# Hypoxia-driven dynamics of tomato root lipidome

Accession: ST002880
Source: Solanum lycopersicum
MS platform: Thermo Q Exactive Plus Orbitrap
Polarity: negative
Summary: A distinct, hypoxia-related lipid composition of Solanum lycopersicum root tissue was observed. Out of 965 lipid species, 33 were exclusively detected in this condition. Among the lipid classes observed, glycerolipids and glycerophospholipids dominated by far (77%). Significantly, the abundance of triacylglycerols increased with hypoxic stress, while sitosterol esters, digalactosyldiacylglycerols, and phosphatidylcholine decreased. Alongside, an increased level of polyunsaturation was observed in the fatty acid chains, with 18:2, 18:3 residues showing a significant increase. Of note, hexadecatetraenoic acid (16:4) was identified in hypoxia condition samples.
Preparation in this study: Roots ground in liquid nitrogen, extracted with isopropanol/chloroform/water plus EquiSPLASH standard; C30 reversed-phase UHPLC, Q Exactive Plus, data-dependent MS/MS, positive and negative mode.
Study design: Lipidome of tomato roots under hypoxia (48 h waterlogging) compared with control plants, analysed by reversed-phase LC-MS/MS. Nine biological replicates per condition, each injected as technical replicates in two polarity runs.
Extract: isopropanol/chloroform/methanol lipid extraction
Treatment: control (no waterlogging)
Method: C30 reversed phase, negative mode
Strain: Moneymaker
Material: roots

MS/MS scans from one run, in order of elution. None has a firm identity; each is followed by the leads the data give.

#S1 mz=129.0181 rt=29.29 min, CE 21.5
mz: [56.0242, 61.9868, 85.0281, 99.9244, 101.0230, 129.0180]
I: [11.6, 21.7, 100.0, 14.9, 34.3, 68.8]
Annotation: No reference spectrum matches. Formula: undetermined. Losses from the precursor: CO to 101.0230, CO2 to 85.0281. The spectrum may be mixed.

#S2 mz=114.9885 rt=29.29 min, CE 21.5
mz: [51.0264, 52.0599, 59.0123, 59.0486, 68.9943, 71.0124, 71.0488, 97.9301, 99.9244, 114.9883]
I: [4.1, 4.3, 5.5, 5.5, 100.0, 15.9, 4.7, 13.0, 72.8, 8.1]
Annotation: Reads as inorganic or metal-containing ion. This scan alone may not settle the call. (p = 0.78) The spectrum may be mixed.

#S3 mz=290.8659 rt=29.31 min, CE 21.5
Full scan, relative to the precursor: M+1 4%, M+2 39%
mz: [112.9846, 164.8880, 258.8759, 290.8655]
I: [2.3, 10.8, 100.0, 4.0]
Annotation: Reads as inorganic or metal-containing ion. This scan alone may not settle the call. (p = 0.78)

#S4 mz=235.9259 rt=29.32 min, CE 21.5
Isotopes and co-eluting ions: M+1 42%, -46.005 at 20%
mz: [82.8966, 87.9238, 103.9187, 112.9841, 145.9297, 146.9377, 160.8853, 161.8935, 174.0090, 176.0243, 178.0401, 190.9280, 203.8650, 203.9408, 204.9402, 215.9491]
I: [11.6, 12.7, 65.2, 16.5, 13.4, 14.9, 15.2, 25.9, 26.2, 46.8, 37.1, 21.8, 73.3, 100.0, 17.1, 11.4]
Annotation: Reads as inorganic or metal-containing ion. (p = 0.80)

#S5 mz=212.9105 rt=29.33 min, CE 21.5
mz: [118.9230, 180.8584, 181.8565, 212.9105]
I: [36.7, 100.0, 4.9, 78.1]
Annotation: Reads as inorganic or metal-containing ion. (p = 0.80) The spectrum may be mixed.

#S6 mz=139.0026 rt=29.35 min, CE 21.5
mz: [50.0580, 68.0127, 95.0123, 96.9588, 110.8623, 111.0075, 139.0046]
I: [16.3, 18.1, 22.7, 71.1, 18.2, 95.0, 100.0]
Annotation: Reads as inorganic or metal-containing ion. This scan alone may not settle the call. (p = 0.78) The spectrum may be mixed.

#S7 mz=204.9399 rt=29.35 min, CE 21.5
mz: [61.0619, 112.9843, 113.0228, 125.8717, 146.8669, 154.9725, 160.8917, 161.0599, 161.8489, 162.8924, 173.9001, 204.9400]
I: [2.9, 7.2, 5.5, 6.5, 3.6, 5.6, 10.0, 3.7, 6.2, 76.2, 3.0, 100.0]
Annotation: Reads as inorganic or metal-containing ion. This scan alone may not settle the call. (p = 0.78)

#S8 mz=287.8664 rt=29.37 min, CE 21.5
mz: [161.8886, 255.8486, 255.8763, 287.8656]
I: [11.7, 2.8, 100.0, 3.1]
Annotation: Reads as inorganic or metal-containing ion. This scan alone may not settle the call. (p = 0.78)

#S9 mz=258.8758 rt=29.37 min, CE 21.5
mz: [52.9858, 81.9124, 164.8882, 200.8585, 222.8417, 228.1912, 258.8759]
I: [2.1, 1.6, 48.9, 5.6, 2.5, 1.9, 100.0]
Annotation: Reads as inorganic or metal-containing ion. (p = 0.80)

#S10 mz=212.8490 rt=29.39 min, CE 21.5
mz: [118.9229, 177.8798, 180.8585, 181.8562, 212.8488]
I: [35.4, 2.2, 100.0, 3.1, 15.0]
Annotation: Reads as inorganic or metal-containing ion. (p = 0.80) The spectrum may be mixed.

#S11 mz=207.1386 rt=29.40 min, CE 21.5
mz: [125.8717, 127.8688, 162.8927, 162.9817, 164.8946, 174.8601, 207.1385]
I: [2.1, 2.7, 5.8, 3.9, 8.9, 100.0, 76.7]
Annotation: Reads as inorganic or metal-containing ion. (p = 0.80) The spectrum may be mixed.

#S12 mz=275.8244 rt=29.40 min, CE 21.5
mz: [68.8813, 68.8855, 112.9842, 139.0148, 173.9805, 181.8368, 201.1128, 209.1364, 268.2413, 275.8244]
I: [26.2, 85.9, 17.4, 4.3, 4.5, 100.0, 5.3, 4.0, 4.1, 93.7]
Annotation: Reads as inorganic or metal-containing ion. (p = 0.80)

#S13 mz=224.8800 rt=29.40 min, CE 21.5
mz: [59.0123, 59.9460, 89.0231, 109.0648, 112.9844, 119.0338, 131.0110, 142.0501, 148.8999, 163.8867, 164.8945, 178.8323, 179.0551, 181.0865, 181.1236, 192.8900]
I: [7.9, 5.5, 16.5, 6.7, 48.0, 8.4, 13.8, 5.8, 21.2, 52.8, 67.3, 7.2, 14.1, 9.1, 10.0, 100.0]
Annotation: Reads as inorganic or metal-containing ion. (p = 0.80) The spectrum may be mixed.

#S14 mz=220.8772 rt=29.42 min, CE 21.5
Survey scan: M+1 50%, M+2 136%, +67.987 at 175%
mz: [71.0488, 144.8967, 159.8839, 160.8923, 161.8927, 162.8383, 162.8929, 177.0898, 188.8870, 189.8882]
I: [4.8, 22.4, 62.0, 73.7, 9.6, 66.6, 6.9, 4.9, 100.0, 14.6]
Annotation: Reads as inorganic or metal-containing ion. (p = 0.80)

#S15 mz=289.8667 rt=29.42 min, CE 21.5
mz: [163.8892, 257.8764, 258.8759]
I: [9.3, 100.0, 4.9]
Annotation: Reads as inorganic or metal-containing ion. This scan alone may not settle the call. (p = 0.78)
